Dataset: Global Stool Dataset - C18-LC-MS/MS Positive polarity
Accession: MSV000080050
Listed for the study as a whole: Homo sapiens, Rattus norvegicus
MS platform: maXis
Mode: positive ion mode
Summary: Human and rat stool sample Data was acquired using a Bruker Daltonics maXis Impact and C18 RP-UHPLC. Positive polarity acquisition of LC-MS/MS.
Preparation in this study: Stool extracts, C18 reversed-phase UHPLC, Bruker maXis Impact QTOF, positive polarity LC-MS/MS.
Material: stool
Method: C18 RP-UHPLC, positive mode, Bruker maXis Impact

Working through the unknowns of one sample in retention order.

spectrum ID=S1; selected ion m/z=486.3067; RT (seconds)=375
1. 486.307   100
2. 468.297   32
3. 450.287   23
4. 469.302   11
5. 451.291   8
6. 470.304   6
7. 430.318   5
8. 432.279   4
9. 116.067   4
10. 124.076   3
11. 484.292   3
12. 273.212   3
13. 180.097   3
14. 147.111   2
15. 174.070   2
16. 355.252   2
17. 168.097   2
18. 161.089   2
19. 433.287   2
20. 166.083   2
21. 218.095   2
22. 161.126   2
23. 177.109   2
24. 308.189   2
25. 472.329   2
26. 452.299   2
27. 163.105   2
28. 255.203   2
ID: Mass differences fit H2O to 468.297, 2 H2O to 450.287.

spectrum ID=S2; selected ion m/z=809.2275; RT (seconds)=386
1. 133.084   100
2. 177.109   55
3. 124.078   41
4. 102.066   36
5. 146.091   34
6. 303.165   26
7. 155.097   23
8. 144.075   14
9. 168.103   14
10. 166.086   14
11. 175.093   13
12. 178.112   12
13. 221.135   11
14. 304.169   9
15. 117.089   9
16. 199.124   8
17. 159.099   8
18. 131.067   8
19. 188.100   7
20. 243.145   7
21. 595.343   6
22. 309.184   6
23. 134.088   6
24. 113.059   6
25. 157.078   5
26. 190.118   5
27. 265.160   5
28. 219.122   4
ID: By mass alone: 146.091 C5H12N3O2+, 144.075 C5H10N3O2+.

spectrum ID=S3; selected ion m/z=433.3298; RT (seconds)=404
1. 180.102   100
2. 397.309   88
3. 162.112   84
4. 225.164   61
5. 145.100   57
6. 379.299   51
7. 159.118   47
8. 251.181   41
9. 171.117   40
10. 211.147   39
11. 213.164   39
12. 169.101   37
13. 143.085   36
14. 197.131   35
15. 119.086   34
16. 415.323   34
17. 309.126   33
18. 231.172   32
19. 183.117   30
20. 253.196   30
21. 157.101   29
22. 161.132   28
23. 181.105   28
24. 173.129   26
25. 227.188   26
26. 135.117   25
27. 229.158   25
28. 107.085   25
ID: Mass differences fit 2 H2O to 397.309, 3 H2O to 379.299. The ion is C27H45O4+. Class: Steroids and steroid derivatives.

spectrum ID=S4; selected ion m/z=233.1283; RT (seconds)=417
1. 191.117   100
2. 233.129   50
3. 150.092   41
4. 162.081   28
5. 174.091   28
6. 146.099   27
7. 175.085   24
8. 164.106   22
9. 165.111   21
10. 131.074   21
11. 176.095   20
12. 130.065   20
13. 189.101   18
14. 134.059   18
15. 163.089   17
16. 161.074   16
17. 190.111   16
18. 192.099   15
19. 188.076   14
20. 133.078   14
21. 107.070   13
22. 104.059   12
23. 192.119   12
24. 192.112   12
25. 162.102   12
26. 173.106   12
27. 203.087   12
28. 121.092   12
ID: Mass differences fit C2H2O to 191.117, C2H4O2 to 173.106. C13H17N2O2+; most likely C13H16N2O2 as [M+H]+. No structure assigned.

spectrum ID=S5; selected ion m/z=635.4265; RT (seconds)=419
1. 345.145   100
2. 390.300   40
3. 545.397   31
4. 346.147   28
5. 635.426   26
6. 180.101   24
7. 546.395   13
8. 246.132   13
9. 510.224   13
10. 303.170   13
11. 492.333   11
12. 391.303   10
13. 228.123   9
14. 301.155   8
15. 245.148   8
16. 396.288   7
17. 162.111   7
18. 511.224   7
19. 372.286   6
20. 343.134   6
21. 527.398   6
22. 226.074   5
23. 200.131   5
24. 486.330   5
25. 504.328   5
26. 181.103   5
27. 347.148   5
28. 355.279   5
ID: Ranked ion formulas (unconfirmed): C35H59N2O8+ 0.32.

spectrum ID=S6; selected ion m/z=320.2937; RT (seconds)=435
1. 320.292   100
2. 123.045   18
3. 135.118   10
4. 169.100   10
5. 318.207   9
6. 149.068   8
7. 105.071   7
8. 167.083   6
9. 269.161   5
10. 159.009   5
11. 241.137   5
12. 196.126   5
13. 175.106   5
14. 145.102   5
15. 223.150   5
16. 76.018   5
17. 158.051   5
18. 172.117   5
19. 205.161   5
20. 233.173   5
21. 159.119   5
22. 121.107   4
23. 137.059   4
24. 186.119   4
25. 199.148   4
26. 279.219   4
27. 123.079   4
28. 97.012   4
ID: By mass alone: 105.071 C8H9+.

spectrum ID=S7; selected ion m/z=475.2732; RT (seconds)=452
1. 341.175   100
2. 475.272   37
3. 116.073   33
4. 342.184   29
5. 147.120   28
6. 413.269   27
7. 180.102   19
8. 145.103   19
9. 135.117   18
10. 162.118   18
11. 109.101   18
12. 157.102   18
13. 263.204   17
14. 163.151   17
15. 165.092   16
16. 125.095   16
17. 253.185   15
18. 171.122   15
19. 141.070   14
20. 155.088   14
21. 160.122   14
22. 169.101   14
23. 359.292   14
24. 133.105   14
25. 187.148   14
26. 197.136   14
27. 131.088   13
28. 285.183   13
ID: Tentative composition C24H43O7S+.

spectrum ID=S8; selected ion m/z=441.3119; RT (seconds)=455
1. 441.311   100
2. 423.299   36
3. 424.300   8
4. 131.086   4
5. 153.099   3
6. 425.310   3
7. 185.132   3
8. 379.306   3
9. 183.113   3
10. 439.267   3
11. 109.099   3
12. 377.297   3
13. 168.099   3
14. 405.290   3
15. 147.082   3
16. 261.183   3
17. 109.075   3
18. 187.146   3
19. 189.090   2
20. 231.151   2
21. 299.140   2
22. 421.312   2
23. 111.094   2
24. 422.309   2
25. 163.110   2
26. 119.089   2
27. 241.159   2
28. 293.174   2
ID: Mass differences fit H2O to 423.299. Tentative composition C27H41N2O3+.

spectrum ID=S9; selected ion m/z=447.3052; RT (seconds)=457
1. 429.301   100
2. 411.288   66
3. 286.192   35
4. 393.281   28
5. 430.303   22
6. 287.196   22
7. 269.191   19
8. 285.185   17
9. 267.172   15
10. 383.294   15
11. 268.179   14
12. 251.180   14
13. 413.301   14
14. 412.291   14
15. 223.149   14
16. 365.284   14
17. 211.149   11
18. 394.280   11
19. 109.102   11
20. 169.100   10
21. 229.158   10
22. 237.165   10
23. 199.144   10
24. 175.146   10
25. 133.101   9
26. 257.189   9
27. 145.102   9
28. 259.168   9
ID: By mass alone: 145.102 C11H13+, 133.101 C10H13+, 109.102 C8H13+.

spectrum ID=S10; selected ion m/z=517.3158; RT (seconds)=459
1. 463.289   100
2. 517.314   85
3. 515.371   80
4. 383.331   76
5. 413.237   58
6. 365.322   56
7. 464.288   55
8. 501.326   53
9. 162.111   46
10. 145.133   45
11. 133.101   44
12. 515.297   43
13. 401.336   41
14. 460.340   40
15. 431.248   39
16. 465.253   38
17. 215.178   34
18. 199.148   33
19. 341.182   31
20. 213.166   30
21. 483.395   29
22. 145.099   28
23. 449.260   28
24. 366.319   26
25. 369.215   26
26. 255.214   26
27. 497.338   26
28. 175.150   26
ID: By mass alone: 133.101 C10H13+.

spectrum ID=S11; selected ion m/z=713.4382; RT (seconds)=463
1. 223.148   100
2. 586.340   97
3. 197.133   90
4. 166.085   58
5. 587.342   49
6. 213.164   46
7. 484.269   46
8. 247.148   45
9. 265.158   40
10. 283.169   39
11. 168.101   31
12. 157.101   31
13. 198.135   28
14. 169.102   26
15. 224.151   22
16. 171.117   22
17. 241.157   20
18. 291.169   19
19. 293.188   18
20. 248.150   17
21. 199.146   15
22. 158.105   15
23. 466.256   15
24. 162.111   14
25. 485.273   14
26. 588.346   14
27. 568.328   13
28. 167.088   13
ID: By mass alone: 171.117 C13H15+, 169.102 C13H13+, 157.101 C12H13+.

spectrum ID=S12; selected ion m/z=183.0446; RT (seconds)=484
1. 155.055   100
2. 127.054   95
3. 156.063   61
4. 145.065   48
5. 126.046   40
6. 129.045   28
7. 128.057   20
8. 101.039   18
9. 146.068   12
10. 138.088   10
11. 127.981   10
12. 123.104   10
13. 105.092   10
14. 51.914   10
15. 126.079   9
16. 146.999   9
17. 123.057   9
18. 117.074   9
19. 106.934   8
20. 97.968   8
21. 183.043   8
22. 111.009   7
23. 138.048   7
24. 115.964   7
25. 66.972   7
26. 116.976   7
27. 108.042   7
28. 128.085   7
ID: Tentative composition C12H7O2+. This ion alone may not settle the call. Some main peaks are unassigned, so the spectrum may be mixed.

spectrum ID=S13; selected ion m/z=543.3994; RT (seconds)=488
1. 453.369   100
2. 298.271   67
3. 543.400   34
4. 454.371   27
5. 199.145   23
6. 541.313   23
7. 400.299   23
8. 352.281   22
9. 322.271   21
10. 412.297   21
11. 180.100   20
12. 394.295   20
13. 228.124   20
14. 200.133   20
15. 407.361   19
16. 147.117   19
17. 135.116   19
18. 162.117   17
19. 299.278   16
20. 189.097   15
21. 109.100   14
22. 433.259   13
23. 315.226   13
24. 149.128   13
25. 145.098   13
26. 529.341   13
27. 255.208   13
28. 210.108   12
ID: By mass alone: 149.128 C6H17N2O2+, 147.117 C11H15+.

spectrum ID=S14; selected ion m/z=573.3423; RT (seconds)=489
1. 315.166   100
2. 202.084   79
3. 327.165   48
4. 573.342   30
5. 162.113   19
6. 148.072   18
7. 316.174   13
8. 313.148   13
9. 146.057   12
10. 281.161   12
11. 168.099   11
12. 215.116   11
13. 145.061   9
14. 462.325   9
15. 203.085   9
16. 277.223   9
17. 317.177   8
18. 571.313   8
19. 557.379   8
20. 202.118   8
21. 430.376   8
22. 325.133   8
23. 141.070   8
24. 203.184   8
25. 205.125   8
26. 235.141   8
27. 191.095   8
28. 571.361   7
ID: By mass alone: 141.070 C11H9+.

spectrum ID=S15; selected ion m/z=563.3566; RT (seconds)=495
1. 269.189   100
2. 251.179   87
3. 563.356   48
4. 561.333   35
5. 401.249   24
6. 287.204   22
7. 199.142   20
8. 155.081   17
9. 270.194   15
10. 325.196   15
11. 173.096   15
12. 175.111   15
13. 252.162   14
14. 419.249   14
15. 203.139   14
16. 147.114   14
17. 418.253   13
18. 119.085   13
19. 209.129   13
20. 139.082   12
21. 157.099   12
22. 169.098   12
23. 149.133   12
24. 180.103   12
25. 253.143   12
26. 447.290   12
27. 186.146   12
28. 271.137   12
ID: Tentative composition C32H51O8+. A better scan would help confirm this.

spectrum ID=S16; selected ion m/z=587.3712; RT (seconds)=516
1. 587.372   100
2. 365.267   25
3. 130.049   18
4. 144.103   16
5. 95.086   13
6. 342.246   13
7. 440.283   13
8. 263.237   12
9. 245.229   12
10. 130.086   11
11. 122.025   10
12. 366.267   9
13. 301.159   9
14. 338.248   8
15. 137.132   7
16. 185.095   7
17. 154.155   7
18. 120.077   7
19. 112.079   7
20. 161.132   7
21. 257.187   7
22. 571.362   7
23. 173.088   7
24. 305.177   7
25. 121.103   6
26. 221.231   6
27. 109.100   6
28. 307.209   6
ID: By mass alone: 144.103 C7H14NO2+, 137.132 C10H17+, 95.086 C7H11+.

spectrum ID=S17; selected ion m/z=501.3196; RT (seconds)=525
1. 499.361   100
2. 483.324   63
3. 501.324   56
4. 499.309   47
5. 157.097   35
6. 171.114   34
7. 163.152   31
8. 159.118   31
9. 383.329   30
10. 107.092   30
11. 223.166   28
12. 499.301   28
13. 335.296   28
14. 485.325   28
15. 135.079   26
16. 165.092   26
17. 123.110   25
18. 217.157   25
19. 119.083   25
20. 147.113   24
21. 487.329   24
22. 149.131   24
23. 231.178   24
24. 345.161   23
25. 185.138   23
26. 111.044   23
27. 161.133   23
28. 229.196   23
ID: By mass alone: 161.133 C12H17+, 159.118 C12H15+.

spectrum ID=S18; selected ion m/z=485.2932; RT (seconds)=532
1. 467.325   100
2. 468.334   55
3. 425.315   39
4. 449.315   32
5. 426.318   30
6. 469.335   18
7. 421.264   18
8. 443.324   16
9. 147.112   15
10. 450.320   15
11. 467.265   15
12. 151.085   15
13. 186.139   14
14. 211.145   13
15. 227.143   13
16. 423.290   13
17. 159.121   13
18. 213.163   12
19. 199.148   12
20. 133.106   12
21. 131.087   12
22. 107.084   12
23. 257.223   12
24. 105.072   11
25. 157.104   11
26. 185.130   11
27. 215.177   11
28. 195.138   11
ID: Tentative composition C29H41O6+. A better scan would help confirm this.

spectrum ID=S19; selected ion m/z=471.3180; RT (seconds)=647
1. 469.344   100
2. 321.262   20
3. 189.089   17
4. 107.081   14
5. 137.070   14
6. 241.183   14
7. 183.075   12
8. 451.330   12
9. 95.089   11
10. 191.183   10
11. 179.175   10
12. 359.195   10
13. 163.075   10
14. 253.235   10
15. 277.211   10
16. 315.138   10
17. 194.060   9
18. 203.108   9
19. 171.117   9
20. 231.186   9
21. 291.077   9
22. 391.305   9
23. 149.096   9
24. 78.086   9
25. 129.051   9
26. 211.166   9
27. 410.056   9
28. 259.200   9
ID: By mass alone: 171.117 C13H15+.

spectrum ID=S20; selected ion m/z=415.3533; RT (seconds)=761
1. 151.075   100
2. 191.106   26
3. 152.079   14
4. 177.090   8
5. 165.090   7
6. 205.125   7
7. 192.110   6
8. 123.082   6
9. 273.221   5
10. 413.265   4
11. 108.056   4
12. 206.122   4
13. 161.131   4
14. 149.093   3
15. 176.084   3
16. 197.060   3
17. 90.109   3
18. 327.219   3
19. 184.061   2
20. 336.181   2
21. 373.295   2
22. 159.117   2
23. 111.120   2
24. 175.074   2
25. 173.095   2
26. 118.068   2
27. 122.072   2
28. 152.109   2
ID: Tentative composition C28H47O2+. Class: Prenol lipids.
Chance of each structure for C28H46O2 [M+H]+: CC(C)=CCCC(C)CCCC(C)CCCC1(C)CCc2cc(O)c(C)c(C)c2O1, p=28% | CC(C)=CCCC(C)CCCC(C)CCCC1(C)CCc2c(C)c(O)cc(C)c2O1, p=13% | something else, p=59%
